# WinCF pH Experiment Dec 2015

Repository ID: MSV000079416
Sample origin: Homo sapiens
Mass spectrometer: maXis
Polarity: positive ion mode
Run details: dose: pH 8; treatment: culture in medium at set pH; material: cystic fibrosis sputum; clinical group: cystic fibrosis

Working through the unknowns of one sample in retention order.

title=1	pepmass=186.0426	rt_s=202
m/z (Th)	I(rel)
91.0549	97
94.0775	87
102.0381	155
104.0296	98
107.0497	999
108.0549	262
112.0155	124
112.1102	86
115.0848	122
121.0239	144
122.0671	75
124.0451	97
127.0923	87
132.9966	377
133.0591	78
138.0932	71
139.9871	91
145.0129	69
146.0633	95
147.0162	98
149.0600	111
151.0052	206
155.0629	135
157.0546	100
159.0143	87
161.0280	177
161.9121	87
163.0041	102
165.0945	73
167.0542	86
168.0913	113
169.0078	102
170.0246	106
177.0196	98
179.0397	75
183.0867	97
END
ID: Mass differences fit H2O + NH3 to 151.0052. By mass alone: 107.0497 C7H7O+. Formula: undetermined. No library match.

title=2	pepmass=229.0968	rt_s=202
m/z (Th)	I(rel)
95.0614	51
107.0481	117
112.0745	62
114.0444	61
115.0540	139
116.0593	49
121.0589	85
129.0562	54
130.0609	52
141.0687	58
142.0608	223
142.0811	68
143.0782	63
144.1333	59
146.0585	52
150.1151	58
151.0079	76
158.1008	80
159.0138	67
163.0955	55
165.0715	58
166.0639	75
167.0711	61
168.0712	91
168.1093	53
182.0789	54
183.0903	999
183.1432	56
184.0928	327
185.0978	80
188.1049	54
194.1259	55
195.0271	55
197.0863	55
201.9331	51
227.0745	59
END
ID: Tentatively CC1=NC(C(=O)O)Cc2c1[nH]c1ccccc21 (C13H12N2O2, [M+H]+). This scan alone may not settle the call.
Structure candidates for C13H12N2O2 [M+H]+, most likely first: CC1=NC(C(=O)O)Cc2c1[nH]c1ccccc21 65%; something else 35%

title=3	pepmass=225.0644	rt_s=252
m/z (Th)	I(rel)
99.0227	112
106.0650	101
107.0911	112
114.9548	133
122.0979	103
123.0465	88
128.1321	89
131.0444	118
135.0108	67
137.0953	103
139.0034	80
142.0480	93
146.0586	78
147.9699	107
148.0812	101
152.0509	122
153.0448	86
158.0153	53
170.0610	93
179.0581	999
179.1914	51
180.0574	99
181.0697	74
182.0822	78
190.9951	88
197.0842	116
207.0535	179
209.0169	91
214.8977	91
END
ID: Mass differences fit H2O to 207.0535. The ion is C13H9N2O2+.

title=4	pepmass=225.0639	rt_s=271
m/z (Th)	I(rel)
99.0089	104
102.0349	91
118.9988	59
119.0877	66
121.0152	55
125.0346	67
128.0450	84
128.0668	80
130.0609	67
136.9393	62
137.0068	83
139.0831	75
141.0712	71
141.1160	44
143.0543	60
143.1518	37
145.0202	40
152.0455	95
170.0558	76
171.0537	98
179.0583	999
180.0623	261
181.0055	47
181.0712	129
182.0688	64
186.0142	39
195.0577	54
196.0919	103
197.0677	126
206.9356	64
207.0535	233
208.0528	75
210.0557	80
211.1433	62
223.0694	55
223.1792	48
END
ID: Mass differences fit H2O to 207.0535, CH2O2 to 179.0583. Main product ions: 207.0535 C13H7N2O+, 171.0537 C10H7N2O+. The ion is C13H9N2O2+.

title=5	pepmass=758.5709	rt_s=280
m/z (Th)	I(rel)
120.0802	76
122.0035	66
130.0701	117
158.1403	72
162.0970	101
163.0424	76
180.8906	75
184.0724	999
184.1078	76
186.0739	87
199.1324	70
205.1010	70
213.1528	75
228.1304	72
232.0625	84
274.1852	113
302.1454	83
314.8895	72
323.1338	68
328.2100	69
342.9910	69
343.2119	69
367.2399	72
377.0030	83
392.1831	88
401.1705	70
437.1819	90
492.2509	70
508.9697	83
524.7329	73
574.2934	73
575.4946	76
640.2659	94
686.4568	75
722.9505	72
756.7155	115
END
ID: Ion formula probably C42H81NO8P+. This scan alone may not settle the call.

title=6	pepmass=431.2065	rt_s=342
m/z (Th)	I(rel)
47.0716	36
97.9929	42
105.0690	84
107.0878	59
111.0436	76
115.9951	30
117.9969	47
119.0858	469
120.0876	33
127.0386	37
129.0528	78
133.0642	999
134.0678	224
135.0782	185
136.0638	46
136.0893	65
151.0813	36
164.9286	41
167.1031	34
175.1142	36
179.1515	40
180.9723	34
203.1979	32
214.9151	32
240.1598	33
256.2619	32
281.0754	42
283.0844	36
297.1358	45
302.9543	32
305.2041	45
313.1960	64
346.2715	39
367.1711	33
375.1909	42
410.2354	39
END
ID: C24H31O7+; most likely C24H30O7 as [M+H]+. No structure assigned. This scan alone may not settle the call.

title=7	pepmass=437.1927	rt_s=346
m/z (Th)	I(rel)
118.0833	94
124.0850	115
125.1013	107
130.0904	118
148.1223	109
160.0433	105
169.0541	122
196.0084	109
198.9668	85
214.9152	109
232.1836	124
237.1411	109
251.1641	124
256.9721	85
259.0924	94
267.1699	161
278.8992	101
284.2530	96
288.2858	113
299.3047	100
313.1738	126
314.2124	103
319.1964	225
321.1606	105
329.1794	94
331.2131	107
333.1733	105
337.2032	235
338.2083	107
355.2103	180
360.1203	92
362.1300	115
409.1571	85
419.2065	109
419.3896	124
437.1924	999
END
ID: Ion formula probably C24H30NaO6+. This ion alone may not settle the call.

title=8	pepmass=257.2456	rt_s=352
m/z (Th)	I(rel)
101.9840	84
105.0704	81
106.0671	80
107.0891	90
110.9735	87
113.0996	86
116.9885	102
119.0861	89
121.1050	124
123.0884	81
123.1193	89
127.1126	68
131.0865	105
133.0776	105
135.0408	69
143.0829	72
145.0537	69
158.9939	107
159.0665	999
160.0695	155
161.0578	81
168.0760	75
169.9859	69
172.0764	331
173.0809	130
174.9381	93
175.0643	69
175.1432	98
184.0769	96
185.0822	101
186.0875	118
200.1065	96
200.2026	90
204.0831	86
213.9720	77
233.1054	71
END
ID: Ion formula probably C16H33O2+. Some main peaks are unassigned, so the spectrum may be mixed.
